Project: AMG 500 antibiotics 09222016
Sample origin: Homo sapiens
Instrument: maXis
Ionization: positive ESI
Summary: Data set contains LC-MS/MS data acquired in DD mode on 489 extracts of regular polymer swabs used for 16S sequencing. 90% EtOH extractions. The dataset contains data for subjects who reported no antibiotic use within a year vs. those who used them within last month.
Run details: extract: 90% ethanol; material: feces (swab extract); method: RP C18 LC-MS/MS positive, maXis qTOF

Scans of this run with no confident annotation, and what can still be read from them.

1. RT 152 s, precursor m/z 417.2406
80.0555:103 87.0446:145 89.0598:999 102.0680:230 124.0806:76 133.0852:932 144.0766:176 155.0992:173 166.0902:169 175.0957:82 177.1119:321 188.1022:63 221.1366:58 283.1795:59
Probably not a sample metabolite as such: magnesium adduct ion, MgC13H37N4O9+. (p = 0.59)

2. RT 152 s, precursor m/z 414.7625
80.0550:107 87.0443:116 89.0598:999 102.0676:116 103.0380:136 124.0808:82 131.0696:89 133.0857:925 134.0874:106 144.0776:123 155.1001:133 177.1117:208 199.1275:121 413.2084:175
Small ions: 133.0857 C6H13O3+, 103.0380 C4H7O3+, 89.0598 C4H9O2+.

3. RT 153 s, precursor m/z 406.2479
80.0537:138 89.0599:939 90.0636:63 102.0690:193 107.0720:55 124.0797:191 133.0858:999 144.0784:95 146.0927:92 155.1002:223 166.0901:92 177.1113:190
Small ions: 133.0858 C6H13O3+, 89.0599 C4H9O2+.

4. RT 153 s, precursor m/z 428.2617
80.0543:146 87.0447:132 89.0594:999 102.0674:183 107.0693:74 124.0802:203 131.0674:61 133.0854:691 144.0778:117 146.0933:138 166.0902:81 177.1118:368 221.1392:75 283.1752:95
Ion formula probably C22H38NO7+. A better scan would help confirm this. (p = 0.51)

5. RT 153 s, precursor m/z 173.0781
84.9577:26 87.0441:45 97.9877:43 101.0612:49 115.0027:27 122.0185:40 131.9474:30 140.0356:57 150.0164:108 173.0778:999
Ion formula probably C6H14NaO4+. Another ion of the same compound would help confirm this.

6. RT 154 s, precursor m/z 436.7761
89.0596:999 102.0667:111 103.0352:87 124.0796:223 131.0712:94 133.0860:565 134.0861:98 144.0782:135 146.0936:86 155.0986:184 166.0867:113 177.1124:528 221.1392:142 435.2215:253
Small ions: 133.0860 C6H13O3+, 89.0596 C4H9O2+.

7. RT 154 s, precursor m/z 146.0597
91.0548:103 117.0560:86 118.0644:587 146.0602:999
Ion formula C9H8NO+; adduct and structure open. A better scan would help confirm this. (p = 0.96)

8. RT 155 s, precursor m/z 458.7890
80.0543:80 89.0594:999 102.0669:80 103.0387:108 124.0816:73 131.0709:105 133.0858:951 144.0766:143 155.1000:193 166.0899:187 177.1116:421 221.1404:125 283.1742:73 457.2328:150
Small ions: 133.0858 C6H13O3+, 103.0387 C4H7O3+, 89.0594 C4H9O2+.

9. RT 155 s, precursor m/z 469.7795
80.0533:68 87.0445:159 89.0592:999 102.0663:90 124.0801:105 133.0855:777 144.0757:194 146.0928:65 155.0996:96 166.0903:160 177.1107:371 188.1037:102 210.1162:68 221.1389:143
Small ions: 144.0757 C5H10N3O2+, 133.0855 C6H13O3+, 89.0592 C4H9O2+.

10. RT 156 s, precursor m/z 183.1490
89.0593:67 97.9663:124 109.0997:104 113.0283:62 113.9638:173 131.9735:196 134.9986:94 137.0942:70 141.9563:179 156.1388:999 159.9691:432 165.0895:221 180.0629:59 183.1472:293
Ion formula C10H19N2O+; adduct and structure open. A better scan would help confirm this.

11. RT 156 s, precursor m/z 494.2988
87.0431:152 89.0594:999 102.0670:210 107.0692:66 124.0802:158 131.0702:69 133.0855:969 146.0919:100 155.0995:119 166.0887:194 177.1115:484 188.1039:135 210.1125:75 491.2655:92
Small ions: 133.0855 C6H13O3+, 89.0594 C4H9O2+, 87.0431 C4H7O2+.

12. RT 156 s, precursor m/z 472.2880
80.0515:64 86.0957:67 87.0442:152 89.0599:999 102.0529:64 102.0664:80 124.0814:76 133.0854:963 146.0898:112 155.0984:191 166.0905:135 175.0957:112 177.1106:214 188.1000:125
Small ions: 133.0854 C6H13O3+, 89.0599 C4H9O2+, 87.0442 C4H7O2+.

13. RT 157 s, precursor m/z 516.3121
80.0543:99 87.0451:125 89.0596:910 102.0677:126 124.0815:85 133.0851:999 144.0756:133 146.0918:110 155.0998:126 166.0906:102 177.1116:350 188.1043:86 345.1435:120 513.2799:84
Small ions: 146.0918 C5H12N3O2+, 144.0756 C5H10N3O2+, 89.0596 C4H9O2+.

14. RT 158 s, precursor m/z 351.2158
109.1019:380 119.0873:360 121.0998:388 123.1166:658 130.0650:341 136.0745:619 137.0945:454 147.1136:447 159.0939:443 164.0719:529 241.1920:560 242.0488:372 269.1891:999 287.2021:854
Small ions: 130.0650 C9H8N+, 123.1166 C9H15+.

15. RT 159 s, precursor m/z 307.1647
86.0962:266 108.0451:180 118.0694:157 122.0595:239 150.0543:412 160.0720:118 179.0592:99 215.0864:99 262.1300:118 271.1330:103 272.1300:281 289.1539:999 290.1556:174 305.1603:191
Fragments: 289.1539 C16H21N2O3+, 150.0543 C8H8NO2+. Likely formula C16H22N2O4 ([M+H]+, ion C16H23N2O4+). (p = 0.73)

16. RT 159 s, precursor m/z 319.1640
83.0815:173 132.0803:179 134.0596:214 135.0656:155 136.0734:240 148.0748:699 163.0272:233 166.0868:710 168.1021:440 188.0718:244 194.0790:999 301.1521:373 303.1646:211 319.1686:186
Ion formula probably C17H23N2O4+. A better scan would help confirm this. (p = 0.87)

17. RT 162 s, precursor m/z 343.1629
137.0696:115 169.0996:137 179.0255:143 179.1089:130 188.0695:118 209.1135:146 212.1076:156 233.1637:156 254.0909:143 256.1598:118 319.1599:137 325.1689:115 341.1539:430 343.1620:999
Ion formula C17H24N2NaO4+; adduct and structure open. Another ion of the same compound would help confirm this.

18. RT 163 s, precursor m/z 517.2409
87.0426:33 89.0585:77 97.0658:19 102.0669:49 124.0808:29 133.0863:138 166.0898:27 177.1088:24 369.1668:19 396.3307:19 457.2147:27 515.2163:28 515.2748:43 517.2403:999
Ion formula probably C26H38NaO9+. Another ion of the same compound would help confirm this.

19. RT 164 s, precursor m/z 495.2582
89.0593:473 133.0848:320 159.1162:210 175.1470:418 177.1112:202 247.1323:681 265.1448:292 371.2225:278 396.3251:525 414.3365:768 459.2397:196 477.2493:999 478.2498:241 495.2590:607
Fragment formulas: 477.2493 C26H37O8+, 247.1323 C15H19O3+. Likely formula C26H38O9 ([M+H]+, ion C26H39O9+). (p = 0.76)

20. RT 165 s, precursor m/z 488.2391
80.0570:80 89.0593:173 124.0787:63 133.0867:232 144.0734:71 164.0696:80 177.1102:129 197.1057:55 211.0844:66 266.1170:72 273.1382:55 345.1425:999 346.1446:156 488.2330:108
Ion formula C25H34N3O7+; adduct and structure open. A better scan would help confirm this. (p = 0.94)

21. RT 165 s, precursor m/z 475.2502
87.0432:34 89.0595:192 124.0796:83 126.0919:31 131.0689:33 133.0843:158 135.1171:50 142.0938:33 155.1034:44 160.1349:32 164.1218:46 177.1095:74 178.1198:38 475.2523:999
Ion formula probably C21H40NaO10+. Another ion of the same compound would help confirm this.

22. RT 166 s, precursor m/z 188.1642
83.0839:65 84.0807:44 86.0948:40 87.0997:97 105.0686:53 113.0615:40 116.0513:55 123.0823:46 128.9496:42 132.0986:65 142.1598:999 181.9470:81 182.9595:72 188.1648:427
Ion formula C10H22NO2+; adduct and structure open. A better scan would help confirm this.

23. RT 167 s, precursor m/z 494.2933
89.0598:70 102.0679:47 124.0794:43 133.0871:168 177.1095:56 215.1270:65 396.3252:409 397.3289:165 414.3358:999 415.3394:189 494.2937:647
Peaks explained: 414.3358 C27H44NO2+, 396.3252 C27H42NO+. Likely formula C27H43NO5S ([M+H]+, ion C27H44NO5S+). (p = 0.77)

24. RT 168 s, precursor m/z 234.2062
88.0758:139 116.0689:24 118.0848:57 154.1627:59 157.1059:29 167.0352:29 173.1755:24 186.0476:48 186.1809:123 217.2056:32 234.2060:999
Ion formula probably C12H28NO3+.

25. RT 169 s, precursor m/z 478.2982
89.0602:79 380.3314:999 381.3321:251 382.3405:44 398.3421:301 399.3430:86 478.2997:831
Ion formula probably C27H44NO4S+. Likely class: Steroids and steroid derivatives. (p = 0.63)

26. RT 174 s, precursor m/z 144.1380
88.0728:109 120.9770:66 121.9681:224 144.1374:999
Ion formula probably C8H18NO+.

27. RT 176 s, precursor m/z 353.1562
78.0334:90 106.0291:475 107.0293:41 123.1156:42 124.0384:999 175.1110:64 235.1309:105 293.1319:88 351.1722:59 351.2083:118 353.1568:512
Ion formula probably C16H26NaO7+. A better scan would help confirm this. Much of the strong signal is not assigned to this ion.

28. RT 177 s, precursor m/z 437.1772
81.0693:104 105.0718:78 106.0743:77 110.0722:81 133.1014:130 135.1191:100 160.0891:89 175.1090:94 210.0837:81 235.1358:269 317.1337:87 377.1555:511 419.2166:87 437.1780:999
Peaks explained: 377.1555 C18H26NaO7+, 175.1090 C10H16NaO+, 133.1014 C10H13+, 81.0693 C6H9+. Ion formula probably C20H30NaO9+.

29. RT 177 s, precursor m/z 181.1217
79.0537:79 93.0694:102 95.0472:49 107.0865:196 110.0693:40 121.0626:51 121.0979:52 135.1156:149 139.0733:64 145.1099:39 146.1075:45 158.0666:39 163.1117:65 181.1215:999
Peaks explained: 163.1117 C11H15O+, 135.1156 C10H15+, 93.0694 C7H9+, 79.0537 C6H7+. Likely formula C11H16O2 ([M+H]+, ion C11H17O2+).
